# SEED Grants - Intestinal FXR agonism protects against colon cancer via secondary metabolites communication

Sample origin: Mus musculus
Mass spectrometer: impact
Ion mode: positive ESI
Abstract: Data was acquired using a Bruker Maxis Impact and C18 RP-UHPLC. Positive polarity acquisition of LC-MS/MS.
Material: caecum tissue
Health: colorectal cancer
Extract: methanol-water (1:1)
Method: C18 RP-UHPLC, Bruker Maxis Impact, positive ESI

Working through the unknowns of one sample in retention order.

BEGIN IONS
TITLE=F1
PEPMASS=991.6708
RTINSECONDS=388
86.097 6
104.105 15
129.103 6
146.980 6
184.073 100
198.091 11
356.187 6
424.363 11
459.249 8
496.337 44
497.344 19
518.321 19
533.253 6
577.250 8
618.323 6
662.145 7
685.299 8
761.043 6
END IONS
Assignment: A weak lead: LPC 16:0, C24H50NO7P, [2M+H]+. Another ion of the same compound would help confirm this.
Assigned peaks: 86.097 C5H12N+; 129.103 C6H13N2O+; 184.073 C5H15NO4P+; 198.091 C13H12NO+; 496.337 C24H51NO7P+; 518.321 C26H49NO7P+

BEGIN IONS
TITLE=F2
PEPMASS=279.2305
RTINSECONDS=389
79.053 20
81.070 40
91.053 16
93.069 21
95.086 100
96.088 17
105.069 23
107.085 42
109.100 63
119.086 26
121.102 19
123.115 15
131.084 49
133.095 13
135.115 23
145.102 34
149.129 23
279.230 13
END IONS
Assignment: Likely the lipid FA 18:3 (C18H30O2, [M+H]+).
Assigned peaks: 79.053 C6H7+; 81.070 C6H9+; 93.069 C7H9+; 95.086 C7H11+; 105.069 C8H9+; 107.085 C8H11+; 109.100 C8H13+; 119.086 C9H11+; 121.102 C9H13+; 123.115 C9H15+; 131.084 C10H11+; 279.230 C18H31O2+ precursor

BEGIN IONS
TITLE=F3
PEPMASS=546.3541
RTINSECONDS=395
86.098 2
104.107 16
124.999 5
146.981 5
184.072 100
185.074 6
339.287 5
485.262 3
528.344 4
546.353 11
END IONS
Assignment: Likely the lipid LPC 20:3 (C28H52NO7P, [M+H]+).
Assigned peaks: 104.107 C5H14NO+; 124.999 C2H6O4P+; 184.072 C5H15NO4P+; 339.287 C21H39O3+; 546.353 C28H53NO7P+ precursor

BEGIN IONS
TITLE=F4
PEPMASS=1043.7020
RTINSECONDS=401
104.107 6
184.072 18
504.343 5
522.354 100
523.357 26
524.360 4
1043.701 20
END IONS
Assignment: The ion is C52H105N2O14P2+. Some main peaks are unassigned, so the spectrum may be mixed.

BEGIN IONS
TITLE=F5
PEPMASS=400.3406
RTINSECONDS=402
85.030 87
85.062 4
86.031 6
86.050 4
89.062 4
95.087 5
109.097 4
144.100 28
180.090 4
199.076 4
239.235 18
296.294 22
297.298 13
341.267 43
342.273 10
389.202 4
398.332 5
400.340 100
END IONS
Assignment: The ion is C23H46NO4+. This scan alone may not settle the call.

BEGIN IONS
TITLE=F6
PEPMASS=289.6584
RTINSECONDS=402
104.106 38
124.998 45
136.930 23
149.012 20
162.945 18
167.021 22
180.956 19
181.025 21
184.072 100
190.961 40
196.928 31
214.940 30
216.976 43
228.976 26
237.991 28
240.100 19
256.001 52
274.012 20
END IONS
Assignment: Formula: undetermined. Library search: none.

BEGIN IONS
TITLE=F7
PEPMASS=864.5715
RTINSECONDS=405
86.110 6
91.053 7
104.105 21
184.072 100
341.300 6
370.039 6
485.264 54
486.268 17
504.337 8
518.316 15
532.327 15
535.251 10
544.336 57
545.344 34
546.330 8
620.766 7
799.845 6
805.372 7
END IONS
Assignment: Ion formula probably C48H83NO10P+. Likely class: Glycerophospholipids.
Assigned peaks: 91.053 C7H7+; 184.072 C5H15NO4P+; 485.264 C25H42O7P+; 532.327 C30H46NO7+; 544.336 C28H51NO7P+

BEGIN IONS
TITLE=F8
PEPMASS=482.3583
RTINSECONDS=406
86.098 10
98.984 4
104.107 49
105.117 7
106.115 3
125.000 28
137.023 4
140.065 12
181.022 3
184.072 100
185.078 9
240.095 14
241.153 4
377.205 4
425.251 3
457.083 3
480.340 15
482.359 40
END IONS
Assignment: Likely the lipid LPC O-16:0 (C24H52NO6P, [M+H]+). This scan alone may not settle the call.
Assigned peaks: 98.984 H4O4P+; 104.107 C5H14NO+; 125.000 C2H6O4P+; 137.023 C7H5O3+; 184.072 C5H15NO4P+; 482.359 C24H53NO6P+ precursor

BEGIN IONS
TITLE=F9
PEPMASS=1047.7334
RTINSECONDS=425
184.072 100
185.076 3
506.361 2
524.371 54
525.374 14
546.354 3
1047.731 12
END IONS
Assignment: Ion formula probably C52H109N2O14P2+. Likely class: Glycerophospholipids.
Assigned peaks: 184.072 C5H15NO4P+; 1047.731 C52H109N2O14P2+ precursor

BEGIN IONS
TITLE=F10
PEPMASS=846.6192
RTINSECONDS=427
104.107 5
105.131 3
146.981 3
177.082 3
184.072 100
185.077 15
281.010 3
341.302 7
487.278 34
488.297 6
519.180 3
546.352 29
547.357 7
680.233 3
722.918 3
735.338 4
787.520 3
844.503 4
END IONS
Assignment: Ion formula probably C46H89NO10P+. Likely class: Glycerophospholipids.
Assigned peaks: 104.107 C5H14NO+; 184.072 C5H15NO4P+; 341.302 C21H41O3+; 487.278 C25H44O7P+; 488.297 C21H47NO9P+; 546.352 C28H53NO7P+

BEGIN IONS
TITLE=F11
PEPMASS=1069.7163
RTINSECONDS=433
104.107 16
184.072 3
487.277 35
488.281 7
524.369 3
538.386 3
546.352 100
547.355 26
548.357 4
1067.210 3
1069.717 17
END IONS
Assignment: The ion is C52H108N2NaO14P2+. Some main peaks are unassigned, so the spectrum may be mixed.

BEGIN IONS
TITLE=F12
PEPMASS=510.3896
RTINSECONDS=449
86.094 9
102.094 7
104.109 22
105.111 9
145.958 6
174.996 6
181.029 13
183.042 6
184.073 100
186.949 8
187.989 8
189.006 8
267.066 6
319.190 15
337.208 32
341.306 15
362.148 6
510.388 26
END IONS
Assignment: Likely formula C26H56NO6P ([M+H]+, ion C26H57NO6P+). Likely class: Glycerophospholipids.
Assigned peaks: 183.042 C5H12O5P+; 184.073 C5H15NO4P+; 341.306 C24H39N+•; 510.388 C26H57NO6P+ precursor

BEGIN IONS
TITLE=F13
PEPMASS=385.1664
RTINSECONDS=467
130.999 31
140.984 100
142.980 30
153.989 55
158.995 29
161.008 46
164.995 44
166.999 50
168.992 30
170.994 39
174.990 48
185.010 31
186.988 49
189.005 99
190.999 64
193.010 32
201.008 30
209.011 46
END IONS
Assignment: Likely metal adduct ion.

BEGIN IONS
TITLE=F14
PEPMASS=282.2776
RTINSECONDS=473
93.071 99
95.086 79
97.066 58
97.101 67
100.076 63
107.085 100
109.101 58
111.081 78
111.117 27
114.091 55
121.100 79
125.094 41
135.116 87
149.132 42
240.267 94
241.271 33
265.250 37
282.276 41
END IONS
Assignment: Likely formula C18H35NO ([M+H]+, ion C18H36NO+).
Assigned peaks: 95.086 C7H11+; 97.101 C7H13+; 100.076 C5H10NO+; 107.085 C8H11+; 109.101 C8H13+; 111.081 C7H11O+; 111.117 C8H15+; 114.091 C6H12NO+; 121.100 C9H13+; 135.116 C10H15+; 149.132 C11H17+; 240.267 C16H34N+ (C2H2O lost); 265.250 C18H33O+ (NH3 lost); 282.276 C18H36NO+ precursor

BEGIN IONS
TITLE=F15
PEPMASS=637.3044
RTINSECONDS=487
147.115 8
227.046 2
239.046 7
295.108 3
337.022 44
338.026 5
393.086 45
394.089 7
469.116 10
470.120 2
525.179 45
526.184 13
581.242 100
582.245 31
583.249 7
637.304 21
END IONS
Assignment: Ion formula probably C33H51O8P2+.
Possible structures for C33H50O8P2 [M+H]+ (probability): 0.47 CC(C)(C)c1ccc(OP2(=O)OCC3(CO2)COP(=O)(Oc2ccc(C(C)(C)C)cc2C(C)(C)C)OC3)c(C(C)(C)C)c1; 0.53 other
Assigned peaks: 147.115 C11H15+; 239.046 C11H12O4P+; 337.022 C11H15O8P2+; 393.086 C15H23O8P2+; 469.116 C21H27O8P2+; 525.179 C25H35O8P2+; 581.242 C29H43O8P2+ (C4H8 lost); 637.304 C33H51O8P2+ precursor

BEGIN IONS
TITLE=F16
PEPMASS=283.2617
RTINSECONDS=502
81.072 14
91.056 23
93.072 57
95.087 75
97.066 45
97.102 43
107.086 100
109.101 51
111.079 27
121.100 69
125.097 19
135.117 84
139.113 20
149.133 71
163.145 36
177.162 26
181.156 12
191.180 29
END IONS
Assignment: Ion formula probably C18H35O2+. This scan alone may not settle the call.

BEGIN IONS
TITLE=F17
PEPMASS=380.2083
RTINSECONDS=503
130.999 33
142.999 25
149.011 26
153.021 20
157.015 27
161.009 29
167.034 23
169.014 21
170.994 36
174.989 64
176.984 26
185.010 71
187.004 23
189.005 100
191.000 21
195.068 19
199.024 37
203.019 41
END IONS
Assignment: Likely metal adduct ion.

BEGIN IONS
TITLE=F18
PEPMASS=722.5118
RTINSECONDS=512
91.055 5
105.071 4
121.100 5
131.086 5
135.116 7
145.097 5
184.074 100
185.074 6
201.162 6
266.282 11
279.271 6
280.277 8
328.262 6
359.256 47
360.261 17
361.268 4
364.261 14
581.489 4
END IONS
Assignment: The ion is C41H73NO7P+. This scan alone may not settle the call.

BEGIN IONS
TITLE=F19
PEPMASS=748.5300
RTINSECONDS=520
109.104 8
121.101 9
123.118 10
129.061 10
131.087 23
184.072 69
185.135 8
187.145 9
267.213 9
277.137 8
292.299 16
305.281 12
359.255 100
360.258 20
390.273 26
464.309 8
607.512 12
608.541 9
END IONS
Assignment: Precursor loses C2H8NO4P to 607.512. Low-mass fragments fit 121.101 C9H13+. Formula: undetermined. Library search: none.

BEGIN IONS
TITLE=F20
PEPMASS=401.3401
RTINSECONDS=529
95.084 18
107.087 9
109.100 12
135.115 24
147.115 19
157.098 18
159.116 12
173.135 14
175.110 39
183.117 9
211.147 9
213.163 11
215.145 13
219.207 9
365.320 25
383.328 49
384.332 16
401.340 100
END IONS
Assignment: The ion is C27H45O2+.

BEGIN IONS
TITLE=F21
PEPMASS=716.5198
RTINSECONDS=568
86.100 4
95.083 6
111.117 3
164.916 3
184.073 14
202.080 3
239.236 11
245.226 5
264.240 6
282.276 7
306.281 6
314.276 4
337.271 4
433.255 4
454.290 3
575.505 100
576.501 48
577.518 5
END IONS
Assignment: The ion is C39H75NO8P+. This scan alone may not settle the call.

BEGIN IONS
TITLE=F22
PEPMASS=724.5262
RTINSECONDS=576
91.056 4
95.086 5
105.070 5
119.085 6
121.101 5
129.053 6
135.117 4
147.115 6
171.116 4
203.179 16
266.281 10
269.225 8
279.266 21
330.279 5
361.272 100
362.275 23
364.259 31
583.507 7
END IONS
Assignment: A weak lead: PE O-36:5, C41H74NO7P, [M+H]+.
Assigned peaks: 95.086 C7H11+; 105.070 C8H9+; 119.085 C9H11+; 121.101 C9H13+; 129.053 C6H9O3+; 135.117 C10H15+; 147.115 C11H15+; 171.116 C13H15+; 203.179 C15H23+; 269.225 C20H29+; 279.266 C19H35O+; 330.279 C22H36NO+; 361.272 C23H37O3+; 364.259 C18H39NO4P+; 583.507 C39H67O3+

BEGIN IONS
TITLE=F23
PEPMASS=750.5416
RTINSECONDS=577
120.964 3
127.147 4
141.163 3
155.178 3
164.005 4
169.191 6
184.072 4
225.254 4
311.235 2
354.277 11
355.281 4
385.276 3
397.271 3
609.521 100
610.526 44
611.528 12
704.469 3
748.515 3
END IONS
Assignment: A weak lead: PE O-38:6, C43H76NO7P, [M+H]+.
Assigned peaks: 184.072 C5H15NO4P+; 354.277 C24H36NO+; 609.521 C41H69O3+

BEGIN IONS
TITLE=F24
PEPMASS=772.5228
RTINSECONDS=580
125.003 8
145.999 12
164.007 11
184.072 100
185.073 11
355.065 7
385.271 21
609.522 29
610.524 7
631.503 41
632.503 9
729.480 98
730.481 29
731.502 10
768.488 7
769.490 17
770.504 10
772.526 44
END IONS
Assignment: Ion formula probably C45H75NO7P+. This scan alone may not settle the call.
Assigned peaks: 145.999 C4H5NO3P+; 184.072 C5H15NO4P+; 609.522 C41H69O3+; 729.480 C43H70O7P+ (C2H5N lost); 730.481 C42H69NO7P+ (C3H6 lost); 772.526 C45H75NO7P+ precursor

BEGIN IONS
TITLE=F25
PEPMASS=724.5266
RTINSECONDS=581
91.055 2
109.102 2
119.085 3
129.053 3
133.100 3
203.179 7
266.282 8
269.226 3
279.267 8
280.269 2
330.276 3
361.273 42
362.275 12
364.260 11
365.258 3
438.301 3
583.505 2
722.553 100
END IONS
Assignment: The ion is C41H75NO7P+.
